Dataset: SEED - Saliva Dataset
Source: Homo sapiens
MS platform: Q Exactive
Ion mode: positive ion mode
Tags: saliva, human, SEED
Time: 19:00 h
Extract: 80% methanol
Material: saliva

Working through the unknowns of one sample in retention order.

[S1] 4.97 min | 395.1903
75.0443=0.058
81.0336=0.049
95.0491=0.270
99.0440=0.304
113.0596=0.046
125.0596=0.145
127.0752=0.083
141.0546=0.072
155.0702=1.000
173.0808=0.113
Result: Ion C17H31O10+, likely [M+H]+ of C17H30O10; structure open.
Annotated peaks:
- 75.0443 C3H7O2+
- 81.0336 C5H5O+
- 95.0491 C6H7O+
- 99.0440 C5H7O2+
- 113.0596 C6H9O2+
- 125.0596 C7H9O2+
- 127.0752 C7H11O2+
- 141.0546 C7H9O3+
- 155.0702 C8H11O3+
- 173.0808 C8H13O4+
Chance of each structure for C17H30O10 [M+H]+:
- COCC1OC(OC2C3COC(O3)C(OC)C2OC)C(OC)C(OC)C1O (in silico) (0.10)
- COCC1OC(OC2C3COC(O3)C(O)C2OC)C(OC)C(OC)C1OC (in silico) (0.03)
- COCC1OC(OC2C=C(OC)C(O)OC2CO)C(OC)C(OC)C1OC (0.03)
- COCC1OC(OC2C3COC(O3)C(OC)C2OC)C(O)C(OC)C1OC (in silico) (0.03)
- something else (0.81)

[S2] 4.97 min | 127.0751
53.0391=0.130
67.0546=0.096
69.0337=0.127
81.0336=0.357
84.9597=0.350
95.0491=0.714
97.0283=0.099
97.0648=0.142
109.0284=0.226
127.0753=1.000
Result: Ion C7H11O2+, likely [M+H]+ of C7H10O2; structure open.
Annotated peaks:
- 53.0391 C4H5+ loss of C3H6O2
- 67.0546 C5H7+ loss of C2H4O2
- 69.0337 C4H5O+ loss of C3H6O
- 81.0336 C5H5O+ loss of C2H6O
- 95.0491 C6H7O+ loss of CH4O
- 97.0283 C5H5O2+ loss of C2H6
- 97.0648 C6H9O+ loss of CH2O
- 127.0753 precursor

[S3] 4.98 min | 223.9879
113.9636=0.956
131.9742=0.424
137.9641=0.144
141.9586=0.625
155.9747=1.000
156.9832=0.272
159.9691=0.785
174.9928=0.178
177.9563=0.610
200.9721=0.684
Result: Likely inorganic or metal-containing ion.

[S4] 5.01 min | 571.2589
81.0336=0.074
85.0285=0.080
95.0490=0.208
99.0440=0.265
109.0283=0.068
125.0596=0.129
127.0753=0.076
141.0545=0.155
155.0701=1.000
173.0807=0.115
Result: Best ion formula, uncertain: C24H43O15+.
Annotated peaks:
- 81.0336 C5H5O+
- 85.0285 C4H5O2+
- 95.0490 C6H7O+
- 99.0440 C5H7O2+
- 109.0283 C6H5O2+
- 125.0596 C7H9O2+
- 127.0753 C7H11O2+
- 141.0545 C7H9O3+
- 155.0701 C8H11O3+
- 173.0807 C8H13O4+

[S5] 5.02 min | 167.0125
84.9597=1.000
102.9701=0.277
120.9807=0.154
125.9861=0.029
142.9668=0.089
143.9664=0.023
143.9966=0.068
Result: Likely calcium adduct ion: CaC5H7N2O2+.

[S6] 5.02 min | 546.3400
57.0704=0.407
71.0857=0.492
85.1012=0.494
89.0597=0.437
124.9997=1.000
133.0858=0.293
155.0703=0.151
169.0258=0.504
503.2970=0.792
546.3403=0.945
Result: Best ion formula, uncertain: C31H48NO7+. The call may need more than this one scan.

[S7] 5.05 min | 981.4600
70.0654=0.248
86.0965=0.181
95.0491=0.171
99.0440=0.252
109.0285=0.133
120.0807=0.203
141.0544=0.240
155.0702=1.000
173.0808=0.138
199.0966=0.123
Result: Small ions: 173.0808 C8H13O4+, 155.0702 C8H11O3+, 141.0544 C7H9O3+, 120.0807 C8H10N+, 109.0285 C6H5O2+, 99.0440 C5H7O2+, 95.0491 C6H7O+, 86.0965 C5H12N+, 70.0654 C4H8N+. Commonly read as 120.0807 (phenylalanine immonium), 86.0965 (leucine or isoleucine immonium), 70.0654 (proline immonium), though other structures fit.

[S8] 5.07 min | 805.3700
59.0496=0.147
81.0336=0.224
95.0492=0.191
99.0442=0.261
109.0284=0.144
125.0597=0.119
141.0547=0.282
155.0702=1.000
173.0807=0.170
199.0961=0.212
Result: Small ions: 173.0807 C8H13O4+, 155.0702 C8H11O3+, 141.0547 C7H9O3+, 125.0597 C7H9O2+, 109.0284 C6H5O2+, 99.0442 C5H7O2+, 95.0492 C6H7O+, 81.0336 C5H5O+, 59.0496 C3H7O+.
